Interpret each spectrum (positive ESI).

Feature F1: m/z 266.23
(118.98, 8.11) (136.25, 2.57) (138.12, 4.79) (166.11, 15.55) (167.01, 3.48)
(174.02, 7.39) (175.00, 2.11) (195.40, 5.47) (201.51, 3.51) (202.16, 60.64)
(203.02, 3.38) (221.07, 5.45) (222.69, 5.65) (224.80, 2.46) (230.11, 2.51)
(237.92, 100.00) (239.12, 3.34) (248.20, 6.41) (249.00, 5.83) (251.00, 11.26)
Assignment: Best ion formula, uncertain: C13H32NO4+. This spectrum alone may not be enough to confirm it. Eluted at 535 s. Collision energy 35.

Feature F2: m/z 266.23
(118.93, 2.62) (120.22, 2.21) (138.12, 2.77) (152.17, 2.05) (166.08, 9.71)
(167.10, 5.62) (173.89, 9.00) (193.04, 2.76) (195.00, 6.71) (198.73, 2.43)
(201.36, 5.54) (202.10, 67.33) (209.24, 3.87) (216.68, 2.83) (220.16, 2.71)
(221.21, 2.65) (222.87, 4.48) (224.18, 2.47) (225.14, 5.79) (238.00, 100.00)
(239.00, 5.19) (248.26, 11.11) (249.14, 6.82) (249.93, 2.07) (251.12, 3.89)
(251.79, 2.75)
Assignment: Best ion formula, uncertain: C13H32NO4+. This spectrum alone may not be enough to confirm it. Eluted at 523 s. Collision energy 35.

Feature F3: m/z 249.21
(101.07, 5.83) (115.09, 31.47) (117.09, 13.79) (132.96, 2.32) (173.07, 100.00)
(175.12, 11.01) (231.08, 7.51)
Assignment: Best ion formula, uncertain: C13H29O4+. This spectrum alone may not be enough to confirm it. Eluted at 522 s. Collision energy 35.

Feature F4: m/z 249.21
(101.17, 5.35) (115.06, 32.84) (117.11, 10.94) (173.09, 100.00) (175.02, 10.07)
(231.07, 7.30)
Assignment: Best ion formula, uncertain: C13H29O4+. This spectrum alone may not be enough to confirm it. Eluted at 526 s. Collision energy 35.

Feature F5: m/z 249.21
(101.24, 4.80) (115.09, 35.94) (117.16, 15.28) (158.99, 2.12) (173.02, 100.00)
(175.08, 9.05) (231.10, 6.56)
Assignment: Best ion formula, uncertain: C13H29O4+. This spectrum alone may not be enough to confirm it. Eluted at 531 s. Collision energy 35.

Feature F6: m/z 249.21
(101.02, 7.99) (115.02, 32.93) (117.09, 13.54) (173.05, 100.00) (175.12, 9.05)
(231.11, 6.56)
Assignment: Best ion formula, uncertain: C13H29O4+. This spectrum alone may not be enough to confirm it. Eluted at 512 s. Collision energy 35.

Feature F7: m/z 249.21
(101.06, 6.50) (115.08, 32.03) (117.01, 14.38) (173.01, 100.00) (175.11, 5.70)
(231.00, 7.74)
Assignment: Best ion formula, uncertain: C13H29O4+. This spectrum alone may not be enough to confirm it. Eluted at 524 s. Collision energy 35.

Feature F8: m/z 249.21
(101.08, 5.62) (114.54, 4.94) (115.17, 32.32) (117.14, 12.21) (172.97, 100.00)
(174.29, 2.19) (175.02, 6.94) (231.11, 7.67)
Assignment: Best ion formula, uncertain: C13H29O4+. This spectrum alone may not be enough to confirm it. Eluted at 533 s. Collision energy 35.

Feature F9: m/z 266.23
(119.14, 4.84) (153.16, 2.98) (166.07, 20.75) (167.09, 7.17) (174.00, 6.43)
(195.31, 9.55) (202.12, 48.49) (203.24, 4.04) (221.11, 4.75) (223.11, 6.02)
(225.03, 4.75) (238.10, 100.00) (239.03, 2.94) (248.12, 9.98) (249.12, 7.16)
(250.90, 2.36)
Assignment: Best ion formula, uncertain: C13H32NO4+. This spectrum alone may not be enough to confirm it. Eluted at 530 s. Collision energy 35.

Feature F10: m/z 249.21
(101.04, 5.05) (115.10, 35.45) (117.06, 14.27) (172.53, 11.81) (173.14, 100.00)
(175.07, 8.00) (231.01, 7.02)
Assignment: Best ion formula, uncertain: C13H29O4+. This spectrum alone may not be enough to confirm it. Eluted at 519 s. Collision energy 35.

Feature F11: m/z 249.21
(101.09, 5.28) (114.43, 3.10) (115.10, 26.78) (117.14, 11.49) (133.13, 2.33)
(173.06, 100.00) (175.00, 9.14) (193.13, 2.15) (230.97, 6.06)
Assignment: Best ion formula, uncertain: C13H29O4+. This spectrum alone may not be enough to confirm it. Eluted at 515 s. Collision energy 35.

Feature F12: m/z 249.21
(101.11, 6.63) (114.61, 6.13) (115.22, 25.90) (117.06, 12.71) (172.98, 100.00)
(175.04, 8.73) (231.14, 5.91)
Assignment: Best ion formula, uncertain: C13H29O4+. This spectrum alone may not be enough to confirm it. Eluted at 513 s. Collision energy 35.

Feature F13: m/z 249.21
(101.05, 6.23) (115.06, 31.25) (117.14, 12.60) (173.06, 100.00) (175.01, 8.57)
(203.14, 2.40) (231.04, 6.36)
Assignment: Best ion formula, uncertain: C13H29O4+. This spectrum alone may not be enough to confirm it. Eluted at 517 s. Collision energy 35.

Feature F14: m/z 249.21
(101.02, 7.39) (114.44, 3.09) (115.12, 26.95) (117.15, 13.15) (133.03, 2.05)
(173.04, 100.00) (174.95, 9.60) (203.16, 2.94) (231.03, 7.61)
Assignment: Best ion formula, uncertain: C13H29O4+. This spectrum alone may not be enough to confirm it. Eluted at 520 s. Collision energy 35.

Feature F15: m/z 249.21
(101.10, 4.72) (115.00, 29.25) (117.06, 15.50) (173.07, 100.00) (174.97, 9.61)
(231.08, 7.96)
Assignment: Best ion formula, uncertain: C13H29O4+. This spectrum alone may not be enough to confirm it. Eluted at 534 s. Collision energy 35.

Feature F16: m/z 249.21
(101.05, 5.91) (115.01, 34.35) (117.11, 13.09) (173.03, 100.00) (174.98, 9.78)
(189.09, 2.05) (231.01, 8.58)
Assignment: Best ion formula, uncertain: C13H29O4+. This spectrum alone may not be enough to confirm it. Eluted at 527 s. Collision energy 35.

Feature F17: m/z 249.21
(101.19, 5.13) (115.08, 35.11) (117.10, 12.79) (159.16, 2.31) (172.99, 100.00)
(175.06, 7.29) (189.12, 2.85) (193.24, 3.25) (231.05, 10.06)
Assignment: Best ion formula, uncertain: C13H29O4+. This spectrum alone may not be enough to confirm it. Eluted at 536 s. Collision energy 35.

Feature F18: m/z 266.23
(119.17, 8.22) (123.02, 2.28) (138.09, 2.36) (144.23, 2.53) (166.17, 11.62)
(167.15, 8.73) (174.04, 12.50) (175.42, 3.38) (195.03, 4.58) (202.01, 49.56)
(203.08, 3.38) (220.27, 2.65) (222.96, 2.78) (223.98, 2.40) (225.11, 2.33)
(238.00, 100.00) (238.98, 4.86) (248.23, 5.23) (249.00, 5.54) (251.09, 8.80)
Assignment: Best ion formula, uncertain: C13H32NO4+. This spectrum alone may not be enough to confirm it. Eluted at 537 s. Collision energy 35.

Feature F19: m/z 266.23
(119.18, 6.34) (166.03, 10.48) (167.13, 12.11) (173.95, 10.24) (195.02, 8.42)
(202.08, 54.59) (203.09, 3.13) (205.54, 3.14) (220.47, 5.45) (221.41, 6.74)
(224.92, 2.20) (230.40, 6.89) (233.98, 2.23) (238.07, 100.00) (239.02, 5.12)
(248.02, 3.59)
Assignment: Best ion formula, uncertain: C13H32NO4+. This spectrum alone may not be enough to confirm it. Eluted at 531 s. Collision energy 35.

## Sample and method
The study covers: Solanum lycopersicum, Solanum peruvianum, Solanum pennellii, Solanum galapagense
Mass spectrometer: LTQ-FT (Thermo Fisher Scientific)
This injection: cultivar: Furikoma; organism: Solanum lycopersicum; tissue: fruit
Study: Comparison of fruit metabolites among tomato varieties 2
